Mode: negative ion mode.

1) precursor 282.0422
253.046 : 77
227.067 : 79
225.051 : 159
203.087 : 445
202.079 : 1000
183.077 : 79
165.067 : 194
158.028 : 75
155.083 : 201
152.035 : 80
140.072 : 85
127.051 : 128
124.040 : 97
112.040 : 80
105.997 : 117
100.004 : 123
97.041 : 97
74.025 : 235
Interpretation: Fragments with one fitting formula: 152.035 C7H6NO3-, 140.072 C7H10NO2-, 124.040 C6H6NO2-, 112.040 C5H6NO2-, 100.004 C3H2NO3-, 74.025 C2H4NO2-. Often a marker: 74.025 (glycinate); isomers are possible. Formula: undetermined. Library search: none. The spectrum may be mixed. Elutes at 277 s. Collision energy 30.

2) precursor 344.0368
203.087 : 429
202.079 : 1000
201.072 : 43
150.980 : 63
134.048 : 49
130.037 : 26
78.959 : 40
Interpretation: Formula candidates: C17H12Cl2N3O- 0.11; C14H13Cl2FN3O2- 0.10. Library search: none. Elutes at 281 s. Collision energy 30.

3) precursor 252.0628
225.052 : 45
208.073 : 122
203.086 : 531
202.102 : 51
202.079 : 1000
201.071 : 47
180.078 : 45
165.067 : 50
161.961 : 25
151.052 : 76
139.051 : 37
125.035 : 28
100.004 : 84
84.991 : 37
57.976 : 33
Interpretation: Losses from the precursor: CO2 to 208.073. Fragments with one fitting formula: 100.004 C3H2NO3-. Formula: undetermined. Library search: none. Elutes at 283 s. Collision energy 30.

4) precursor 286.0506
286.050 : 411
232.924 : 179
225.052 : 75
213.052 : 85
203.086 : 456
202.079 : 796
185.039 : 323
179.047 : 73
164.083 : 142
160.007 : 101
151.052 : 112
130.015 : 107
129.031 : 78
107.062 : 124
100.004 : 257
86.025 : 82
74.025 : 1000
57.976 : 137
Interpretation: Fragments with one fitting formula: 107.062 C6H7N2-, 100.004 C3H2NO3-, 86.025 C3H4NO2-, 74.025 C2H4NO2-. Often a marker: 74.025 (glycinate); isomers are possible. Formula: undetermined. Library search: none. Elutes at 278 s. Collision energy 30.

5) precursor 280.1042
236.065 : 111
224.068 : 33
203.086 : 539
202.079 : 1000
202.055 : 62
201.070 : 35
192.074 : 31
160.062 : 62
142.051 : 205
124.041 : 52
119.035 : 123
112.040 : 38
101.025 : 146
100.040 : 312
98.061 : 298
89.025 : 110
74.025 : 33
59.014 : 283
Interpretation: Losses from the precursor: C6H12O6 to 100.040. Fragments with one fitting formula: 142.051 C6H8NO3-, 119.035 C4H7O4-, 101.025 C4H5O3-, 100.040 C4H6NO2-, 98.061 C5H8NO-, 89.025 C3H5O3-, 59.014 C2H3O2-. Formula: undetermined. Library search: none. Elutes at 281 s. Collision energy 30.

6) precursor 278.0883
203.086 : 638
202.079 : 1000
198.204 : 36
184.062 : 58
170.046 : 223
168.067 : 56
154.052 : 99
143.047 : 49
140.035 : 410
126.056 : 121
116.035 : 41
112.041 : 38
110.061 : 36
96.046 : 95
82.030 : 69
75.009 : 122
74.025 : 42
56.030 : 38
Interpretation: C10H16NO8-; most likely C10H17NO8 as [M-H]-. No structure assigned. Some main peaks are unassigned, so the spectrum may be mixed. Elutes at 274 s. Collision energy 30.

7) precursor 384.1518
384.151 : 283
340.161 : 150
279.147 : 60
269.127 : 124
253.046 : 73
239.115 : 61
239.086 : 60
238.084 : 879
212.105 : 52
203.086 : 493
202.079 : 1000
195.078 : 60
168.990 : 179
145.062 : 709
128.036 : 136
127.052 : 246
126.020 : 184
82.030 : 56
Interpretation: Losses from the precursor: CO2 to 340.161. Fragments with one fitting formula: 145.062 C5H9N2O3-, 128.036 C5H6NO3-, 127.052 C5H7N2O2-, 126.020 C5H4NO3-, 82.030 C4H4NO-. Formula: undetermined. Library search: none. Elutes at 277 s. Collision energy 30.

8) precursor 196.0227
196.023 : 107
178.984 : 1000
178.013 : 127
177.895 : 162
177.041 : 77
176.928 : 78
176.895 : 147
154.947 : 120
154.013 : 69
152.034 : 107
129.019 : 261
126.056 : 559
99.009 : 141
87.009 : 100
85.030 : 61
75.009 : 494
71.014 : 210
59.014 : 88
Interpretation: Composition C6H7NNaO5-; not identified further. Another ion of the same compound would help confirm this. Elutes at 281 s. Collision energy 30.

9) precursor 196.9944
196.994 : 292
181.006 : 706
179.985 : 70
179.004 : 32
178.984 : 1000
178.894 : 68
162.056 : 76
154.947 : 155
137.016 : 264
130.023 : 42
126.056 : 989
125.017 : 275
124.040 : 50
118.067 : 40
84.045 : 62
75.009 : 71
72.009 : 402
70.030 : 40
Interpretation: Losses from the precursor: H2O to 178.984. Formula: undetermined. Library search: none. The spectrum may be mixed. Elutes at 275 s. Collision energy 30.

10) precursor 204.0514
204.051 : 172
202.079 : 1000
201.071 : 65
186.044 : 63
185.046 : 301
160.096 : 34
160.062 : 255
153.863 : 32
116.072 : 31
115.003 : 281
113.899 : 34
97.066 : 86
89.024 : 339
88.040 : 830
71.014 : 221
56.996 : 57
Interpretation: Composition C7H10NO6-; not identified further. Class: Carboxylic acids and derivatives. Confidence 1.00. Elutes at 272 s. Collision energy 30.
Fragment ions: 204.051 precursor | 160.062 C6H10NO4- (CO2 lost) | 115.003 C4H3O4- (C3H7NO2 lost) | 97.066 C6H9O- | 89.024 C3H5O3- | 88.040 C3H6NO2- | 71.014 C3H3O2-

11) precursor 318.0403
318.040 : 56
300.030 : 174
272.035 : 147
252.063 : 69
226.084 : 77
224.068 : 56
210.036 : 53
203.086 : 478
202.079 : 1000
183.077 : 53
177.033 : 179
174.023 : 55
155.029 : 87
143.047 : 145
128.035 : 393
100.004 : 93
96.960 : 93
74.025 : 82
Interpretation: Losses from the precursor: H2O to 300.030, CH2O2 to 272.035. Fragments with one fitting formula: 128.035 C5H6NO3-, 100.004 C3H2NO3-, 74.025 C2H4NO2-. Formula: undetermined. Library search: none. Elutes at 274 s. Collision energy 30.

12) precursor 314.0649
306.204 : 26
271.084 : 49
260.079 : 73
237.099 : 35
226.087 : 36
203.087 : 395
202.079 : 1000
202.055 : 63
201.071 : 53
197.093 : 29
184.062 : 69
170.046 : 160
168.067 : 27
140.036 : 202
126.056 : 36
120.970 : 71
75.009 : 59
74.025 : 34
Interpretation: Composition C10H17ClNO8-; not identified further. Another ion of the same compound would help confirm this. Some main peaks are unassigned, so the spectrum may be mixed. Elutes at 275 s. Collision energy 30.

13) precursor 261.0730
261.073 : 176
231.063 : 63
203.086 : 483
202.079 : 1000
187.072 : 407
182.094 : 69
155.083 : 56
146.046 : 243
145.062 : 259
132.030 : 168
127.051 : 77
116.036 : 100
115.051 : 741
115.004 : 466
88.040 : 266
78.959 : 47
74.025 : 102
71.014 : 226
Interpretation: Ion formula probably C9H13N2O7-. Confidence 0.58. Elutes at 282 s. Collision energy 30.
Fragment ions: 261.073 precursor | 231.063 C8H11N2O6- (CH2O lost) | 187.072 C7H11N2O4- (C2H2O3 lost) | 155.083 C7H11N2O2- | 146.046 C5H8NO4- | 145.062 C5H9N2O3- | 132.030 C4H6NO4- | 127.051 C5H7N2O2- | 116.036 C4H6NO3- | 115.051 C4H7N2O2- | 115.004 C4H3O4- | 88.040 C3H6NO2- | 74.025 C2H4NO2- | 71.014 C3H3O2-

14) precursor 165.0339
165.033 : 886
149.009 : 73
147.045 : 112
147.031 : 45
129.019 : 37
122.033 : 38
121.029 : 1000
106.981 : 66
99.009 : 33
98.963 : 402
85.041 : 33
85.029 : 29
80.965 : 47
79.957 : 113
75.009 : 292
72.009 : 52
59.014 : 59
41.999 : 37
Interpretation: Fragments with one fitting formula: 75.009 C2H3O3-, 72.009 C2H2NO2-, 59.014 C2H3O2-. Formula: undetermined. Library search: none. The spectrum may be mixed. Elutes at 276 s. Collision energy 30.

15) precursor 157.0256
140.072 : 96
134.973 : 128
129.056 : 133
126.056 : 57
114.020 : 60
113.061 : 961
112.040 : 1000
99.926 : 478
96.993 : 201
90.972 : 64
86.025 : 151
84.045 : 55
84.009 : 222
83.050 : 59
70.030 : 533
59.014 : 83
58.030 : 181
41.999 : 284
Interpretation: Fragments with one fitting formula: 114.020 C4H4NO3-, 86.025 C3H4NO2-, 84.009 C3H2NO2-, 70.030 C3H4NO-, 59.014 C2H3O2-, 58.030 C2H4NO-. Formula: undetermined. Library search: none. The spectrum may be mixed. Elutes at 281 s. Collision energy 30.

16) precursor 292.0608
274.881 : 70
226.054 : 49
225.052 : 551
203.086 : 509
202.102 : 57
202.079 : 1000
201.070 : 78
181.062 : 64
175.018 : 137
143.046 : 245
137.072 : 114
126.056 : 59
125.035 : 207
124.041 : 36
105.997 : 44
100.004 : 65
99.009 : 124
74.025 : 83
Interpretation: Fragments with one fitting formula: 143.046 C5H7N2O3-, 137.072 C7H9N2O-, 126.056 C6H8NO2-, 125.035 C5H5N2O2-, 100.004 C3H2NO3-, 99.009 C4H3O3-, 74.025 C2H4NO2-. Formula: undetermined. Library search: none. Elutes at 275 s. Collision energy 30.

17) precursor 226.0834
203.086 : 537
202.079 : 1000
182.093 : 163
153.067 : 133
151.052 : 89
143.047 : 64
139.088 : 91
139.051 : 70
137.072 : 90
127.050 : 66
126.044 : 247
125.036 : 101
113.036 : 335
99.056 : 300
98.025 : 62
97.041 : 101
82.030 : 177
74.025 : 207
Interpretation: Ion formula probably C9H12N3O4-. Confidence 0.65. Elutes at 278 s. Collision energy 30.
Fragment ions: 182.093 C8H12N3O2- (CO2 lost) | 153.067 C7H9N2O2- (C2H3NO2 lost) | 151.052 C7H7N2O2- (C2H5NO2 lost) | 143.047 C5H7N2O3- (C4H5NO lost) | 139.088 C7H11N2O- (C2HNO3 lost) | 139.051 C6H7N2O2- (C3H5NO2 lost) | 137.072 C7H9N2O- (C2H3NO3 lost) | 126.044 C5H6N2O2-• | 125.036 C5H5N2O2- | 113.036 C4H5N2O2- | 99.056 C4H7N2O- | 98.025 C4H4NO2- | 97.041 C4H5N2O- | 82.030 C4H4NO- | 74.025 C2H4NO2-

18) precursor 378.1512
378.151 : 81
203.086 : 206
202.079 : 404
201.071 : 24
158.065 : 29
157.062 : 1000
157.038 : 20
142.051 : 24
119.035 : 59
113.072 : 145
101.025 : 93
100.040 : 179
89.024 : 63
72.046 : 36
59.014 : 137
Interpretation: Ion formula probably C14H24N3O9-. Confidence 0.69. Elutes at 274 s. Collision energy 30.
Fragment ions: 378.151 precursor | 157.062 C6H9N2O3- | 119.035 C4H7O4- | 113.072 C5H9N2O- | 101.025 C4H5O3- | 100.040 C4H6NO2- | 89.024 C3H5O3- | 59.014 C2H3O2-
Candidates for C14H25N3O9 [M-H]-, with the chance of each: CC(=O)NC1C(OCC(N)C(=O)NC(C)C(=O)O)OC(CO)C(O)C1O (in silico): 0.09 | CC(=O)NC1C(OCC(NC(=O)C(C)N)C(=O)O)OC(CO)C(O)C1O (in silico): 0.04 | other: 0.87

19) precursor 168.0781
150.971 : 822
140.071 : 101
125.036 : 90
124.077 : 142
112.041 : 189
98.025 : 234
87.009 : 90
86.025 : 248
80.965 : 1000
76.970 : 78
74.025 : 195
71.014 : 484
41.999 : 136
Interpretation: Ion formula probably C7H10N3O2-. A better scan would help confirm this. The spectrum may be mixed. Elutes at 278 s. Collision energy 30.

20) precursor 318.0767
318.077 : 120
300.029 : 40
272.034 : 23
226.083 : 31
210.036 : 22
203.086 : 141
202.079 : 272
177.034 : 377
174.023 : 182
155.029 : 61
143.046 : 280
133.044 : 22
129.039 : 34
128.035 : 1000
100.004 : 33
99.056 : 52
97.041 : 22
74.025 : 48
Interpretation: [M-H]- of C11H17N3O6S; a weak lead is NC(CSCN1C(=O)CCC1C(=O)O)C(=O)NCC(=O)O or something close to it. Class: Carboxylic acids and derivatives. Confidence 0.54. Elutes at 272 s. Collision energy 30.
Fragment ions: 318.077 precursor | 177.034 C5H9N2O3S- | 174.023 C6H8NO3S- | 155.029 C6H7N2OS- | 143.046 C5H7N2O3- | 128.035 C5H6NO3- | 99.056 C4H7N2O- | 74.025 C2H4NO2-
Candidates for C11H17N3O6S [M-H]-, with the chance of each: NC(CSCN1C(=O)CCC1C(=O)O)C(=O)NCC(=O)O: 0.54 | other: 0.46

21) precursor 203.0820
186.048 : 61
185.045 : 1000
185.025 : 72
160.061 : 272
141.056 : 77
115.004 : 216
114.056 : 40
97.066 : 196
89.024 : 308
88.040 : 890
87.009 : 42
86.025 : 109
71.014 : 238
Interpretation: Fragments with one fitting formula: 141.056 C7H9O3-, 88.040 C3H6NO2-, 86.025 C3H4NO2-, 71.014 C3H3O2-. Formula: undetermined. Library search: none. The spectrum may be mixed. Elutes at 272 s. Collision energy 30.

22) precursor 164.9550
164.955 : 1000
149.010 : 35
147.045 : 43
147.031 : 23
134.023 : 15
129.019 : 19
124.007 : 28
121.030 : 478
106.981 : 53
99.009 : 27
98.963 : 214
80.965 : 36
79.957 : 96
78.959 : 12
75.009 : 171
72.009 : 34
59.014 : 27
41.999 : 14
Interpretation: Formula: undetermined. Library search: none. The spectrum may be mixed. Elutes at 276 s. Collision energy 30.

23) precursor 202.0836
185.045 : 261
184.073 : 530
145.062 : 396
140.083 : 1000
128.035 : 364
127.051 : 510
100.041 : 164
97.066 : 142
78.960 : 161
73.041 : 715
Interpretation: Losses from the precursor: H2O to 184.073, C2H5NO2 to 127.051, C5H7NO3 to 73.041. Fragments with one fitting formula: 145.062 C5H9N2O3-, 140.083 C6H10N3O-, 128.035 C5H6NO3-, 127.051 C5H7N2O2-, 73.041 C2H5N2O-. Formula: undetermined. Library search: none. The spectrum may be mixed. Elutes at 279 s. Collision energy 30.

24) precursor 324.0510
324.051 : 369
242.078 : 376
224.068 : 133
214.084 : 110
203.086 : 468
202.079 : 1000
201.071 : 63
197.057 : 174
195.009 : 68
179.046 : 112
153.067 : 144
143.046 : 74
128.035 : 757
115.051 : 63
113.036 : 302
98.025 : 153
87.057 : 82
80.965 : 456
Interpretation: Fragments with one fitting formula: 153.067 C7H9N2O2-, 143.046 C5H7N2O3-, 128.035 C5H6NO3-, 115.051 C4H7N2O2-, 113.036 C4H5N2O2-, 98.025 C4H4NO2-, 87.057 C3H7N2O-. Formula: undetermined. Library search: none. Elutes at 279 s. Collision energy 30.

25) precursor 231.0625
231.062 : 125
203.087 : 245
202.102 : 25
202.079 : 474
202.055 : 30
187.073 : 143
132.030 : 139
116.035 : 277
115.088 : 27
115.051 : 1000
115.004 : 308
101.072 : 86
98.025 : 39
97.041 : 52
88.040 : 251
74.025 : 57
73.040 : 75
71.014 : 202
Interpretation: [M-H]- of C8H12N2O6; a weak lead is 2-[(2-acetamidoacetyl)amino]butanedioic acid, CC(=O)NCC(=O)NC(CC(=O)O)C(=O)O or something close to it. Confidence 0.59. Elutes at 282 s. Collision energy 30.
Fragment ions: 231.062 precursor | 187.073 C7H11N2O4- (CO2 lost) | 132.030 C4H6NO4- (C4H5NO2 lost) | 116.035 C4H6NO3- | 115.051 C4H7N2O2- | 115.004 C4H3O4- | 101.072 C4H9N2O- | 97.041 C4H5N2O- | 88.040 C3H6NO2- | 74.025 C2H4NO2- | 73.040 C2H5N2O- | 71.014 C3H3O2-
Candidates for C8H12N2O6 [M-H]-, with the chance of each: 2-[(2-acetamidoacetyl)amino]butanedioic acid, CC(=O)NCC(=O)NC(CC(=O)O)C(=O)O: 0.59 | other: 0.41

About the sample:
MS platform: Thermo Orbitrap Exploris 120
Study design: Untargeted metabolomics of wild-type and CRISPR TIGAR-knockout HT-29 Cl.16E goblet-like colon cells grown in bicarbonate-free DMEM with dialyzed serum. The design compares knockout with wild type, three biological replicates each, to see effects on the pentose phosphate pathway.
Preparation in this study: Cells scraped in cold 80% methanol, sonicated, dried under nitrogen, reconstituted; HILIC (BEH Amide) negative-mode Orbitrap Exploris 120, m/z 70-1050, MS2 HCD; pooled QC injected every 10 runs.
Run type: pooled QC
Run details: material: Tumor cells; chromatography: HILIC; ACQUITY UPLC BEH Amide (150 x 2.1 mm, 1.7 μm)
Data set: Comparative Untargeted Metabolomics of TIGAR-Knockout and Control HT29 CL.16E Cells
